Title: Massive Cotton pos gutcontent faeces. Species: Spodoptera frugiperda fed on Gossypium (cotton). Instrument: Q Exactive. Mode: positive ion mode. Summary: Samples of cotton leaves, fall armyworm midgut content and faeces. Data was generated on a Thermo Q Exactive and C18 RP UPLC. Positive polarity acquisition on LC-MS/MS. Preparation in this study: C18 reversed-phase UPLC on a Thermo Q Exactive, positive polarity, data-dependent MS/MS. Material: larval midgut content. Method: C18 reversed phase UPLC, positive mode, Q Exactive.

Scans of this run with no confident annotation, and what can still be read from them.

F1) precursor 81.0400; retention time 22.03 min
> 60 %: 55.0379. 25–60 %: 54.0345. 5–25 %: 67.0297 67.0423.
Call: No confident formula. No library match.

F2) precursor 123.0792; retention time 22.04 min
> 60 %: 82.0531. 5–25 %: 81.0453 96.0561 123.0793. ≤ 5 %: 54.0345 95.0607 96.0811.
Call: Low-mass fragments fit 96.0561 C4H6N3+, 81.0453 C4H5N2+. No confident formula. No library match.

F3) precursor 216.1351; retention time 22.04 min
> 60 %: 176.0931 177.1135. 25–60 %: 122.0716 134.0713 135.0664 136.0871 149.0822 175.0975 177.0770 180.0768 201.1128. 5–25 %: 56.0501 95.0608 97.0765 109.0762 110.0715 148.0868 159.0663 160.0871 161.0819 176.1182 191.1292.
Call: Low-mass fragments fit 148.0868 C8H10N3+, 110.0715 C5H8N3+, 109.0762 C6H9N2+, 97.0765 C5H9N2+, 95.0608 C5H7N2+, 56.0501 C3H6N+. No confident formula. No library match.

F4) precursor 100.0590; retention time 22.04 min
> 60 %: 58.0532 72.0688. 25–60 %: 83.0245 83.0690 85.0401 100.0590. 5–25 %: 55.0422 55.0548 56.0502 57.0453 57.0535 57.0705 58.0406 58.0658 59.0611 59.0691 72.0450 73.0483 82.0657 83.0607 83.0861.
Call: Mass differences fit HCN to 73.0483, HNCO to 57.0535. No confident formula. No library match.

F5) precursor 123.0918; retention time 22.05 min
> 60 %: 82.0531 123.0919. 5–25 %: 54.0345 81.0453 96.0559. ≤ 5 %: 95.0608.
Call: Likely formula C7H10N2 ([M+H]+, ion C7H11N2+).
Possible structures for C7H10N2 [M+H]+ (probability): N-prop-2-enyl-1H-pyrrol-2-amine, C=CCNc1ccc[nH]1: 26%; N-prop-2-enyl-1H-pyrrol-3-amine, C=CCNc1cc[nH]c1: 11%; N-prop-2-enylpyrrol-1-amine, C=CCNn1cccc1: 4%; not listed: 59%
Peaks: 123.0919: C7H11N2+ (precursor); 95.0608: C5H7N2+ loss of C2H4; 81.0453: C4H5N2+ loss of C3H6; 54.0345: C3H4N+ loss of C4H7N

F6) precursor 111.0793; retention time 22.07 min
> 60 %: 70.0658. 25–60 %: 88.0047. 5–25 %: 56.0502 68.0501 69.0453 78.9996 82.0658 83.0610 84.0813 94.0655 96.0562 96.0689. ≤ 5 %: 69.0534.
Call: Low-mass fragments fit 83.0610 C4H7N2+, 82.0658 C5H8N+, 70.0658 C4H8N+, 69.0453 C3H5N2+, 68.0501 C4H6N+, 56.0502 C3H6N+. No confident formula. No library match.

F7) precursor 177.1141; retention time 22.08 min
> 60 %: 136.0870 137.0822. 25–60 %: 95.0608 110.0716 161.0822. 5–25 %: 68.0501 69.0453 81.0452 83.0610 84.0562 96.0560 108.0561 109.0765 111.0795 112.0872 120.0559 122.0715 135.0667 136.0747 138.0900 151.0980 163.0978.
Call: Best ion formula, uncertain: C9H13N4+.
Peaks: 163.0978: C8H11N4+ loss of CH2; 161.0822: C8H9N4+ loss of CH4; 151.0980: C7H11N4+ loss of C2H2; 137.0822: C6H9N4+ loss of C3H4; 136.0870: C7H10N3+ loss of C2H3N; 136.0747: C6H8N4+•; 135.0667: C6H7N4+ loss of C3H6; 122.0715: C6H8N3+ loss of C3H5N; 120.0559: C6H6N3+ loss of C3H7N; 112.0872: C5H10N3+ loss of C4H3N; 110.0716: C5H8N3+ loss of C4H5N; 109.0765: C6H9N2+ loss of C3H4N2; 108.0561: C5H6N3+ loss of C4H7N; 96.0560: C4H6N3+ loss of C5H7N; 95.0608: C5H7N2+ loss of C4H6N2; 84.0562: C3H6N3+ loss of C6H7N; 83.0610: C4H7N2+ loss of C5H6N2; 81.0452: C4H5N2+ loss of C5H8N2; 69.0453: C3H5N2+ loss of C6H8N2; 68.0501: C4H6N+ loss of C5H7N3

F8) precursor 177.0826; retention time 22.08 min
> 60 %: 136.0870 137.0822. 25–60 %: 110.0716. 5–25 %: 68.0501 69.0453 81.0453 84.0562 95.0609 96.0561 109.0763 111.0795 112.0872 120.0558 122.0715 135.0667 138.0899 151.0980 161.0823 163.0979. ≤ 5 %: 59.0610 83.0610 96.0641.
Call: Low-mass fragments fit 112.0872 C5H10N3+, 69.0453 C3H5N2+, 68.0501 C4H6N+. No confident formula. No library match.

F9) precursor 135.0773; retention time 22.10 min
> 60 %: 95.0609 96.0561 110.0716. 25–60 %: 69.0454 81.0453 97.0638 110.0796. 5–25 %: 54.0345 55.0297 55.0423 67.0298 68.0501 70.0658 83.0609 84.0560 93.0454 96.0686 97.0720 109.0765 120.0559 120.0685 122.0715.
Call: Mass differences fit 3 H2O to 81.0453. Low-mass fragments fit 122.0715 C6H8N3+, 84.0560 C3H6N3+, 83.0609 C4H7N2+, 70.0658 C4H8N+, 69.0454 C3H5N2+, 68.0501 C4H6N+. No confident formula. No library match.

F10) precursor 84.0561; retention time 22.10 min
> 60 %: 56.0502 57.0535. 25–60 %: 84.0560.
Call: Likely formula C3H5N3 ([M+H]+, ion C3H6N3+).

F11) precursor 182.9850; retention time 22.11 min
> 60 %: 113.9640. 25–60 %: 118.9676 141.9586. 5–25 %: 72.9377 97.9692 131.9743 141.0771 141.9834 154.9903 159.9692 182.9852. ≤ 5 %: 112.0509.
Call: Likely iron adduct ion: FeC5H7N2O2+.

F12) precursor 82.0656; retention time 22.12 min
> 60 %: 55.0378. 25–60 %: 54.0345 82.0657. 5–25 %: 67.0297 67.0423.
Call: Likely formula C5H7N ([M+H]+, ion C5H8N+).

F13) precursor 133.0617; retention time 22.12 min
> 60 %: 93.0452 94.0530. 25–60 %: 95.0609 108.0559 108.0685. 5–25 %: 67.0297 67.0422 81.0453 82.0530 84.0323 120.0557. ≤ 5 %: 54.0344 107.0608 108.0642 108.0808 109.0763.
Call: Low-mass fragments fit 120.0557 C6H6N3+, 95.0609 C5H7N2+, 81.0453 C4H5N2+, 67.0297 C3H3N2+. No confident formula. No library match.

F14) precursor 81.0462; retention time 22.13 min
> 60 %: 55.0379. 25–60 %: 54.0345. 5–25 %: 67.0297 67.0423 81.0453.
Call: Likely formula C4H4N2 ([M+H]+, ion C4H5N2+). Some main peaks are unassigned, so the spectrum may be mixed.

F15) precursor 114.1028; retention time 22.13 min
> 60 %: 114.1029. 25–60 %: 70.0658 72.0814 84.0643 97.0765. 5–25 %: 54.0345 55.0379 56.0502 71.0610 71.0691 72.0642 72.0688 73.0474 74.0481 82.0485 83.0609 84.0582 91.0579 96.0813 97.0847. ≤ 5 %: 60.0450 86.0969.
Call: Ion formula C5H12N3+; adduct and structure open.
Peaks: 114.1029: C5H12N3+ (precursor); 97.0765: C5H9N2+ loss of NH3; 83.0609: C4H7N2+ loss of CH5N; 72.0814: C4H10N+ loss of CH2N2; 71.0610: C3H7N2+ loss of C2H5N; 70.0658: C4H8N+ loss of CH4N2; 56.0502: C3H6N+ loss of C2H6N2; 54.0345: C3H4N+ loss of C2H8N2

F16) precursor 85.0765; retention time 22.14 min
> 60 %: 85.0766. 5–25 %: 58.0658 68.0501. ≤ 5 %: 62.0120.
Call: Likely formula C4H8N2 ([M+H]+, ion C4H9N2+).
Peaks: 85.0766: C4H9N2+ (precursor); 68.0501: C4H6N+ loss of NH3; 58.0658: C3H8N+ loss of HCN

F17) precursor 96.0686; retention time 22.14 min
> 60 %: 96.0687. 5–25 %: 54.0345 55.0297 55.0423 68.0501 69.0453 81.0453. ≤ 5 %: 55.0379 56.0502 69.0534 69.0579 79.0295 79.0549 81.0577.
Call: Mass differences fit HCN to 69.0579. Low-mass fragments fit 81.0453 C4H5N2+, 69.0453 C3H5N2+, 68.0501 C4H6N+, 56.0502 C3H6N+, 55.0297 C2H3N2+, 54.0345 C3H4N+. No confident formula. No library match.

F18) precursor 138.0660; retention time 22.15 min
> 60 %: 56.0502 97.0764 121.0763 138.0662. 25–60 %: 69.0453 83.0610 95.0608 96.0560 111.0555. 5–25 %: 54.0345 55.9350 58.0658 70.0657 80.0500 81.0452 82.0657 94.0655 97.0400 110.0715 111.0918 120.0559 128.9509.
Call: Ion formula C6H8N3O+; adduct and structure open.
Peaks: 138.0662: C6H8N3O+ (precursor); 120.0559: C6H6N3+ loss of H2O; 111.0555: C5H7N2O+ loss of HCN; 110.0715: C5H8N3+ loss of CO; 97.0400: C4H5N2O+ loss of C2H3N; 96.0560: C4H6N3+ loss of C2H2O; 95.0608: C5H7N2+ loss of HNCO; 83.0610: C4H7N2+ loss of C2HNO; 82.0657: C5H8N+ loss of CN2O; 81.0452: C4H5N2+ loss of C2H3NO; 80.0500: C5H6N+ loss of CH2N2O; 70.0657: C4H8N+ loss of C2N2O; 69.0453: C3H5N2+ loss of C3H3NO; 56.0502: C3H6N+ loss of C3H2N2O; 54.0345: C3H4N+ loss of C3H4N2O

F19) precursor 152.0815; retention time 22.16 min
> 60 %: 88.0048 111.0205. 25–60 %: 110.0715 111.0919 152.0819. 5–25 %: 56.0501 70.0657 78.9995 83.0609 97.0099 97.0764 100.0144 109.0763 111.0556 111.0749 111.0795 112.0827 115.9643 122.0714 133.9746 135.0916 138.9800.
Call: Ion formula C7H10N3O+; adduct and structure open. This ion alone may not settle the call.

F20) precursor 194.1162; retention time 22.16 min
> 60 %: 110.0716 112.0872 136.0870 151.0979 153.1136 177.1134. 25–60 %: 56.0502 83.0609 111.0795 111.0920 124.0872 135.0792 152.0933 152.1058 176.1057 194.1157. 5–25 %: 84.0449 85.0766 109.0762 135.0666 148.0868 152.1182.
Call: Mass differences fit H2O to 176.1057, C2H2O to 152.1058. Low-mass fragments fit 153.1136 C7H13N4+, 152.1182 C8H14N3+, 148.0868 C8H10N3+, 136.0870 C7H10N3+, 124.0872 C6H10N3+, 85.0766 C4H9N2+, 84.0449 C4H6NO+, 56.0502 C3H6N+. No confident formula. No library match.

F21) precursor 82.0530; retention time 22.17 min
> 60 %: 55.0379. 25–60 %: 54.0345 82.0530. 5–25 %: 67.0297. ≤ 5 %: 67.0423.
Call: Low-mass fragments fit 67.0297 C3H3N2+, 54.0345 C3H4N+. No confident formula. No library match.

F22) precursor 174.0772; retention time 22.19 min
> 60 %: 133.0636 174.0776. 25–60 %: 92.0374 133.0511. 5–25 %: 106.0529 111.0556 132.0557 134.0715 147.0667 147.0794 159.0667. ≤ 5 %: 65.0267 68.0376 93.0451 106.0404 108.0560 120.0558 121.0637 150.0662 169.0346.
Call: Best ion formula, uncertain: C8H8N5+. This scan alone may not settle the call.
Peaks: 174.0776: C8H8N5+ (precursor); 147.0667: C7H7N4+ loss of HCN; 134.0715: C7H8N3+ loss of CN2; 133.0636: C7H7N3+•; 133.0511: C6H5N4+ loss of C2H3N; 132.0557: C7H6N3+ loss of CH2N2; 120.0558: C6H6N3+ loss of C2H2N2; 108.0560: C5H6N3+ loss of C3H2N2; 106.0404: C5H4N3+ loss of C3H4N2; 93.0451: C5H5N2+ loss of C3H3N3; 92.0374: C5H4N2+•
